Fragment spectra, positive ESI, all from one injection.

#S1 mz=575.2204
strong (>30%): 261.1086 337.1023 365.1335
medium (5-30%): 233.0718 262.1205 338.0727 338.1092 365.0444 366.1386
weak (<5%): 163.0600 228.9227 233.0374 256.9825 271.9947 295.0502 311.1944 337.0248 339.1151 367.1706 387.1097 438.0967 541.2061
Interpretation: Ion C31H36NaO9+, likely [M+Na]+ of C31H36O9; structure open. Elutes at 260 s.
Annotated peaks: 163.0600 C6H11O5+ | 261.1086 C13H18NaO4+ | 337.1023 C18H18NaO5+ | 365.1335 C20H22NaO5+ | 387.1097 C20H19O8+

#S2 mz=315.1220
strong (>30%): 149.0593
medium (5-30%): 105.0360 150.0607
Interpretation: [M+H]+ of C18H18O5, probably Diethylene glycol dibenzoate, O=C(OCCOCCOC(=O)c1ccccc1)c1ccccc1. A better scan would help confirm this. Elutes at 288 s.
Annotated peaks: 149.0593 C9H9O2+ (*CCOC(=O)c1ccccc1)
Structure candidates for C18H18O5 [M+H]+, most likely first: Diethylene glycol dibenzoate, O=C(OCCOCCOC(=O)c1ccccc1)c1ccccc1: 0.83 | not listed: 0.17

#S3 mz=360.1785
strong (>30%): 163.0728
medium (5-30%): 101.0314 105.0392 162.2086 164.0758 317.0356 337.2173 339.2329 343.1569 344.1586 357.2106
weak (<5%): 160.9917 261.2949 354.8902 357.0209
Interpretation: The ion is C20H26NO5+. A better scan would help confirm this. Much of the strong signal is not assigned to this ion. Elutes at 232 s.

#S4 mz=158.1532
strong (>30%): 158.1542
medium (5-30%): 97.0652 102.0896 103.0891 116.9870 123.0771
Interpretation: Ion C9H20NO+, likely [M+H]+ of C9H19NO; structure open. Elutes at 261 s.

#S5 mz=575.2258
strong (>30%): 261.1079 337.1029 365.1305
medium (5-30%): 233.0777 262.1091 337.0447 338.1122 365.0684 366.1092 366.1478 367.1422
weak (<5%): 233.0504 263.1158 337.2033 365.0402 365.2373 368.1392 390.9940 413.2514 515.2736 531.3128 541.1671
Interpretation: Ion C31H36NaO9+, likely [M+Na]+ of C31H36O9; structure open. Elutes at 227 s.
Annotated peaks: 233.0777 C11H14NaO4+ | 261.1079 C13H18NaO4+ | 365.0684 C20H13O7+ | 367.1422 C18H23O8+

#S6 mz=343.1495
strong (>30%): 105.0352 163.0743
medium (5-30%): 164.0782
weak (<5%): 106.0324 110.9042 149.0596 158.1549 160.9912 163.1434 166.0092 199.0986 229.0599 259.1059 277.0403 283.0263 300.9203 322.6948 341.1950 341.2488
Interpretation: Tentatively Di(propylene glycol) dibenzoate, CC(COCC(C)OC(=O)c1ccccc1)OC(=O)c1ccccc1 or a related isomer (C20H22O5, [M+H]+). A better scan would help confirm this. Elutes at 260 s.
Annotated peaks: 105.0352 C7H5O+ | 149.0596 C9H9O2+ | 163.0743 C10H11O2+ | 199.0986 C10H15O4+
Structure candidates for C20H22O5 [M+H]+, most likely first: Di(propylene glycol) dibenzoate, CC(COCC(C)OC(=O)c1ccccc1)OC(=O)c1ccccc1: 0.42 | 3-(3-benzoyloxypropoxy)propyl benzoate, O=C(OCCCOCCCOC(=O)c1ccccc1)c1ccccc1: 0.08 | 2-(2-benzoyloxypropoxy)propyl benzoate, CC(COC(=O)c1ccccc1)OCC(C)OC(=O)c1ccccc1: 0.06 | not listed: 0.44

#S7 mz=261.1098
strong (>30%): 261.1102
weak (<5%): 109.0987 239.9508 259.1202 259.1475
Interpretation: The ion is C13H18NaO4+. Another ion of the same compound would help confirm this. Elutes at 259 s.

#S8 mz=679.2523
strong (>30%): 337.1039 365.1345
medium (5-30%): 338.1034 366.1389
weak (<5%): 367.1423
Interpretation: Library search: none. Candidate ion formulas, none certain: C33H43O15+ (score 0.15, explains 100%); C28H43N2O17+ (score 0.09, explains 100%); C31H44NaO15+ (score 0.08, explains 100%). Elutes at 261 s.

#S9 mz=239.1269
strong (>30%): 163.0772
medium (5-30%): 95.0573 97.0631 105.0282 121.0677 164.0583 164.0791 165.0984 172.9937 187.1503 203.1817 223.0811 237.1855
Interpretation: Ion C13H19O4+, likely [M+H]+ of C13H18O4; structure open. Likely class: Benzene and substituted derivatives. A better scan would help confirm this. Elutes at 235 s.
Annotated peaks: 97.0631 C6H9O+ | 163.0772 C10H11O2+
Structure candidates for C13H18O4 [M+H]+, most likely first: 1-(2-hydroxypropoxy)propan-2-yl benzoate, CC(O)COCC(C)OC(=O)c1ccccc1: 0.30 | 3-(3-hydroxypropoxy)propyl benzoate, O=C(OCCCOCCCO)c1ccccc1: 0.11 | 2-(2-hydroxypropoxy)propyl benzoate, CC(O)COC(C)COC(=O)c1ccccc1: 0.05 | 1-(1-hydroxypropan-2-yloxy)propan-2-yl benzoate, CC(CO)OCC(C)OC(=O)c1ccccc1: 0.05 | 2-(1-hydroxypropan-2-yloxy)propyl benzoate, CC(CO)OC(C)COC(=O)c1ccccc1: 0.03 | not listed: 0.46

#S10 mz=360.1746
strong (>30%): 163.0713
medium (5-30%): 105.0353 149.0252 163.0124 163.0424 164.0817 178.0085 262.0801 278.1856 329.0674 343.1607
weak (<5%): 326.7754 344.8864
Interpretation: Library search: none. Candidate ion formulas, none certain: C15H26N3O7+ (score 0.10, explains 79%). Elutes at 233 s.

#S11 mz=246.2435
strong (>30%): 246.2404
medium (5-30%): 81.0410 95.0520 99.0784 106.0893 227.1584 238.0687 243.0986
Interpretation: Tentative composition C14H32NO2+. A better scan would help confirm this. Elutes at 244 s.

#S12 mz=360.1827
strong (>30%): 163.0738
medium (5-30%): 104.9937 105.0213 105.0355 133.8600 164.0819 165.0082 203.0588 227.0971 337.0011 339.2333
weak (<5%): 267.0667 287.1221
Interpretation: Likely Di(propylene glycol) dibenzoate, CC(COCC(C)OC(=O)c1ccccc1)OC(=O)c1ccccc1 or a close isomer (C20H22O5, [M+NH4]+). Likely class: Benzene and substituted derivatives. A better scan would help confirm this. Elutes at 269 s.
Annotated peaks: 163.0738 C10H11O2+
Structure candidates for C20H22O5 [M+NH4]+, most likely first: Di(propylene glycol) dibenzoate, CC(COCC(C)OC(=O)c1ccccc1)OC(=O)c1ccccc1: 0.46 | 2-(2-benzoyloxypropoxy)propyl benzoate, CC(COC(=O)c1ccccc1)OCC(C)OC(=O)c1ccccc1: 0.19 | 2-(1-benzoyloxypropan-2-yloxy)propyl benzoate, CC(COC(=O)c1ccccc1)OC(C)COC(=O)c1ccccc1: 0.09 | 3-(3-benzoyloxypropoxy)propyl benzoate, O=C(OCCCOCCCOC(=O)c1ccccc1)c1ccccc1: 0.08 | not listed: 0.18

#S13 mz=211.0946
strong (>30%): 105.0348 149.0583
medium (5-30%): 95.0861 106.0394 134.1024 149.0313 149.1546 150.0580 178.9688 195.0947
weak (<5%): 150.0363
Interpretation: [M+H]+ of C11H14O4, probably 2-(2-Hydroxyethoxy)ethyl benzoate, O=C(OCCOCCO)c1ccccc1. Likely class: Benzene and substituted derivatives. Elutes at 287 s.
Annotated peaks: 95.0861 C7H11+ | 105.0348 C7H5O+ benzoyl | 149.0583 C9H9O2+ (*CCOC(=O)c1ccccc1)
Structure candidates for C11H14O4 [M+H]+, most likely first: 2-(2-Hydroxyethoxy)ethyl benzoate, O=C(OCCOCCO)c1ccccc1: 0.73 | not listed: 0.27

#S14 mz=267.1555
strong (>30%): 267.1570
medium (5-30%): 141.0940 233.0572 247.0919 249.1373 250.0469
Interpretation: Tentative composition C15H23O4+. A better scan would help confirm this. Elutes at 238 s.

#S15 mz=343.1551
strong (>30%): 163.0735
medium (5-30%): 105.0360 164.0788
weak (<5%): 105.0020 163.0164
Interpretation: Likely Di(propylene glycol) dibenzoate, CC(COCC(C)OC(=O)c1ccccc1)OC(=O)c1ccccc1 or a close isomer (C20H22O5, [M+H]+). A better scan would help confirm this. Elutes at 257 s.
Annotated peaks: 163.0735 C10H11O2+
Structure candidates for C20H22O5 [M+H]+, most likely first: Di(propylene glycol) dibenzoate, CC(COCC(C)OC(=O)c1ccccc1)OC(=O)c1ccccc1: 0.47 | 2-(2-benzoyloxypropoxy)propyl benzoate, CC(COC(=O)c1ccccc1)OCC(C)OC(=O)c1ccccc1: 0.08 | 3-(3-benzoyloxypropoxy)propyl benzoate, O=C(OCCCOCCCOC(=O)c1ccccc1)c1ccccc1: 0.05 | not listed: 0.40

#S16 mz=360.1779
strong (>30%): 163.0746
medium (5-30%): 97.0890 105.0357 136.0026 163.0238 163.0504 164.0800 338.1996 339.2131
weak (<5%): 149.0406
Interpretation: Tentative composition C20H26NO5+. A better scan would help confirm this. Elutes at 265 s.
Annotated peaks: 163.0746 C10H11O2+

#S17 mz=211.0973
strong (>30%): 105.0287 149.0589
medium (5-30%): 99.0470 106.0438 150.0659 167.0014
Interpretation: [M+H]+ of C11H14O4, probably 2-(2-Hydroxyethoxy)ethyl benzoate, O=C(OCCOCCO)c1ccccc1. A better scan would help confirm this. Elutes at 256 s.
Annotated peaks: 149.0589 C9H9O2+ (*CCOC(=O)c1ccccc1)
Structure candidates for C11H14O4 [M+H]+, most likely first: 2-(2-Hydroxyethoxy)ethyl benzoate, O=C(OCCOCCO)c1ccccc1: 0.77 | not listed: 0.23

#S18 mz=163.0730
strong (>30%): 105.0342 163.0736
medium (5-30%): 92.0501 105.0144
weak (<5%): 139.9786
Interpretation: Ion C10H11O2+, likely [M+H]+ of C10H10O2; structure open. A better scan would help confirm this. Elutes at 257 s.
Annotated peaks: 105.0342 C7H5O+ | 163.0736 precursor
Structure candidates for C10H10O2 [M+H]+, most likely first: Benzoylacetone, CC(=O)CC(=O)c1ccccc1: 0.23 | 3-methyl-2,4-benzodioxepine, CC1OC=c2ccccc2=CO1: 0.18 | 1-(7-methoxycyclohepta-1,3,4,6-tetraen-1-yl)ethanone, COC1=CC=C=CC=C1C(C)=O: 0.14 | Allyl benzoate, C=CCOC(=O)c1ccccc1: 0.07 | not listed: 0.38

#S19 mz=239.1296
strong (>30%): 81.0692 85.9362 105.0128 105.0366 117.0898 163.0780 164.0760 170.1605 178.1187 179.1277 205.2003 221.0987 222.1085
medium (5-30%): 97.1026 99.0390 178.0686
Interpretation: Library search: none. Candidate ion formulas, none certain: C10H23O4S+ (score 0.16, explains 51%). By mass alone: 97.1026 C7H13+. Elutes at 268 s.

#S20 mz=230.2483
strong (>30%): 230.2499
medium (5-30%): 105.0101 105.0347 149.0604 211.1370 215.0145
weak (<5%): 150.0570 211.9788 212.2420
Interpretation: Tentative composition C14H32NO+. A better scan would help confirm this. Elutes at 284 s.

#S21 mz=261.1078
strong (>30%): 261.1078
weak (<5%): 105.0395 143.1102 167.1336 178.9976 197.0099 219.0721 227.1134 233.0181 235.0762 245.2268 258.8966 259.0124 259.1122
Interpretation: The ion is C13H18NaO4+. Another ion of the same compound would help confirm this. Elutes at 228 s.

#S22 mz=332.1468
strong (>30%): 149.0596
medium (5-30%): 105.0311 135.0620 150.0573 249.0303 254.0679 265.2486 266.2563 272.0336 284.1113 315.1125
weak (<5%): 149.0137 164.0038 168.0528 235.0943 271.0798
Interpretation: The ion is C18H22NO5+. A better scan would help confirm this. Elutes at 258 s.
Annotated peaks: 149.0596 C9H9O2+ | 235.0943 C13H15O4+
Structure candidates for C18H18O5 [M+NH4]+, most likely first: Diethylene glycol dibenzoate, O=C(OCCOCCOC(=O)c1ccccc1)c1ccccc1: 0.30 | not listed: 0.70

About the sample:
MS platform: maXis
Sample: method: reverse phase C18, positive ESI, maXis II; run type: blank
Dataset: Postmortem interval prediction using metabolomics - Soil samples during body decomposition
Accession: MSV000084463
